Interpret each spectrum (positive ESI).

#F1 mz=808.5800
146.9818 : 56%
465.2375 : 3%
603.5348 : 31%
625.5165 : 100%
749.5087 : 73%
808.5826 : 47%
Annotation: Tentative composition C44H84NNaO8P+. Likely class: Glycerophospholipids. (p = 0.64). Elutes at 1247 s.
Assigned peaks: 146.9818 C2H5NaO4P+ | 603.5348 C39H71O4+ | 749.5087 C41H75NaO8P+ | 808.5826 precursor

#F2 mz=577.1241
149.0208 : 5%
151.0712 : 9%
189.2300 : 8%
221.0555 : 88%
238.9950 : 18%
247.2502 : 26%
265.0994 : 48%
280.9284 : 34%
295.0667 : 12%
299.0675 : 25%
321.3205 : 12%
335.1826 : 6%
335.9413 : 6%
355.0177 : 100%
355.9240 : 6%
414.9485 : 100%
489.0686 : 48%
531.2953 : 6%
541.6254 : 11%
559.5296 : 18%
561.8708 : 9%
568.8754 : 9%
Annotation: Likely siloxane background ion. This scan alone may not settle the call. (p = 0.93). Elutes at 1222 s.

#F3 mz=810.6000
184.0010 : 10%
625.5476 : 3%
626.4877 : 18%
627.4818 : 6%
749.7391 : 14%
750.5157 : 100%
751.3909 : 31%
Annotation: A weak lead: PC 38:4, C46H85NO8P, [M]+. (p = 0.59). Elutes at 1262 s.
Assigned peaks: 184.0010 C3H7NO6P+ | 750.5157 C43H75O8P+•

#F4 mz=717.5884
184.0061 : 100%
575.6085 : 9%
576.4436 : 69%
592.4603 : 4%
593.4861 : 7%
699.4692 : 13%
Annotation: Tentative composition C40H82N2O6P+. This scan alone may not settle the call. Elutes at 1159 s.

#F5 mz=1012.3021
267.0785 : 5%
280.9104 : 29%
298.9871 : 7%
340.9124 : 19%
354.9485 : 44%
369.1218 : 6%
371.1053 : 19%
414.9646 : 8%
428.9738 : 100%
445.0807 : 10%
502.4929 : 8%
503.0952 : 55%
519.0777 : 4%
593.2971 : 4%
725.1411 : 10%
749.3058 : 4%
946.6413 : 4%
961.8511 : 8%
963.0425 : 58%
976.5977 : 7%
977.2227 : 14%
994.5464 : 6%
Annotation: Likely siloxane background ion. This scan alone may not settle the call. (p = 0.93). Elutes at 1289 s.

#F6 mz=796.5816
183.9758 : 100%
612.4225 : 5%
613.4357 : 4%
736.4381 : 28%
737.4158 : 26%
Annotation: Tentative composition C45H83NO8P+. Likely class: Glycerophospholipids. This scan alone may not settle the call. (p = 0.88). Elutes at 1178 s.

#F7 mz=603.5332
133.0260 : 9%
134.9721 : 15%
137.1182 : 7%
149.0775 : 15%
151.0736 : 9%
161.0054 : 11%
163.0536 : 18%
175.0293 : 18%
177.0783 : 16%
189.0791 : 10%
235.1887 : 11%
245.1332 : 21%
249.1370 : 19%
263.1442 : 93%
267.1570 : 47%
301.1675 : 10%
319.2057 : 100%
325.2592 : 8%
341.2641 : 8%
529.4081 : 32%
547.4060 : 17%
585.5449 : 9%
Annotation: Tentative composition C39H71O4+. Elutes at 1275 s.

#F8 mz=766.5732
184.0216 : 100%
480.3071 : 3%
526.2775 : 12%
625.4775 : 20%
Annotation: Tentative composition C44H81NO7P+. This scan alone may not settle the call. Some main peaks are unassigned, so the spectrum may be mixed. Elutes at 1174 s.

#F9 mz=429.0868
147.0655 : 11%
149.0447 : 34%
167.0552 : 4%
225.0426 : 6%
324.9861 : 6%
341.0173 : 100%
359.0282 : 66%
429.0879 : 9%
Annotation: Likely siloxane background ion. (p = 0.95). Elutes at 1293 s.

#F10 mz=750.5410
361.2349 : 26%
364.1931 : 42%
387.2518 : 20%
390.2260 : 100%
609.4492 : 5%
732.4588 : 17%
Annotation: Tentative composition C43H77NO7P+. This scan alone may not settle the call. Elutes at 1215 s.

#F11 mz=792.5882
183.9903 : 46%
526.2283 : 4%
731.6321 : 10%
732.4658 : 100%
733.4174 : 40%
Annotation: Tentative composition C46H83NO7P+. Some main peaks are unassigned, so the spectrum may be mixed. Elutes at 1193 s.

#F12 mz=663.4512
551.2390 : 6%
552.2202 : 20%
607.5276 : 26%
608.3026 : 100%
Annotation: Ion formula C42H64O4P+; adduct and structure open. This scan alone may not settle the call. Some main peaks are unassigned, so the spectrum may be mixed. Elutes at 1262 s.

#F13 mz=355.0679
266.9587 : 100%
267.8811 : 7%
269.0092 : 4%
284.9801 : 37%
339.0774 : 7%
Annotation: Likely inorganic or metal-containing ion. (p = 0.65). Elutes at 1225 s.

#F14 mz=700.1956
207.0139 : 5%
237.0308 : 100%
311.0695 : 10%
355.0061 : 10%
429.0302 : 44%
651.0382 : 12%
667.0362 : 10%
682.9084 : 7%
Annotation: Likely siloxane background ion. This scan alone may not settle the call. (p = 0.93). Elutes at 1167 s.

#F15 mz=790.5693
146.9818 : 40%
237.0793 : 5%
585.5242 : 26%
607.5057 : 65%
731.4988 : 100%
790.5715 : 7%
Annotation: Ion C44H82NNaO7P+, likely [M+Na]+ of C44H82NO7P; structure open. Likely class: Glycerophospholipids. (p = 0.75). Elutes at 1196 s.
Assigned peaks: 146.9818 C2H5NaO4P+ | 585.5242 C39H69O3+ | 731.4988 C41H73NaO7P+ | 790.5715 precursor

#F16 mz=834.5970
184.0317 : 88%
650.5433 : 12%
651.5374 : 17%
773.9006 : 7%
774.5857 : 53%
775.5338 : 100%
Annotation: Tentative composition C46H86NNaO8P+. Elutes at 1183 s.

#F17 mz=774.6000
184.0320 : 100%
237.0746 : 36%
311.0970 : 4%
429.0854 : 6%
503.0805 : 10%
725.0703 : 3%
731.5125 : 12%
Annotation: Tentative composition C43H85NO8P+. This scan alone may not settle the call. Elutes at 1268 s.

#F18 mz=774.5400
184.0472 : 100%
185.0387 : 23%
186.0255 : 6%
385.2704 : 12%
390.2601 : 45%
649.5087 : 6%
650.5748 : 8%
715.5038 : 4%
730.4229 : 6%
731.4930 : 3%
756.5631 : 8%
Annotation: Tentative composition C45H77NO7P+. This scan alone may not settle the call. Some main peaks are unassigned, so the spectrum may be mixed. Elutes at 1192 s.

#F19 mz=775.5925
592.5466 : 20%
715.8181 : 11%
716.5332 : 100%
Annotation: A weak lead: PC 34:2, C42H80NO8P, [M+NH4]+. This scan alone may not settle the call. (p = 0.70). Elutes at 1162 s.
Assigned peaks: 592.5466 C41H70NO+

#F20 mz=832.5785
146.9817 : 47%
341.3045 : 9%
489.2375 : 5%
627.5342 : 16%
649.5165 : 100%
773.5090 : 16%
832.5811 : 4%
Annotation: A weak lead: PC 38:4, C46H84NO8P, [M+Na]+. (p = 0.50). Elutes at 1243 s.
Assigned peaks: 146.9817 C2H5NaO4P+ | 341.3045 C21H41O3+ | 489.2375 C25H39NaO6P+ | 627.5342 C41H71O4+ | 773.5090 C43H75NaO8P+ | 832.5811 precursor

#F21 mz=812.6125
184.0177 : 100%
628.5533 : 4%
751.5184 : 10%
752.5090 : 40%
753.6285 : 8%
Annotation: Tentative composition C44H88NNaO8P+. This scan alone may not settle the call. Elutes at 1253 s.

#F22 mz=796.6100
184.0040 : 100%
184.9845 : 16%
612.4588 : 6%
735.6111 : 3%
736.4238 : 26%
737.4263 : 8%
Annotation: Tentative composition C46H85NO7P+. The selected precursor is its M+2 isotope peak. Elutes at 1202 s.

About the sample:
Source: Homo sapiens
Acquired on: LTQ Velos ETD
Study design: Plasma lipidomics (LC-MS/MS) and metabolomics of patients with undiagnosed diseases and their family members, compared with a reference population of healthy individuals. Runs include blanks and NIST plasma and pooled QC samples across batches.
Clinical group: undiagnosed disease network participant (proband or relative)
Method: LC-MS/MS lipidomics, positive mode
Material: blood plasma
Project: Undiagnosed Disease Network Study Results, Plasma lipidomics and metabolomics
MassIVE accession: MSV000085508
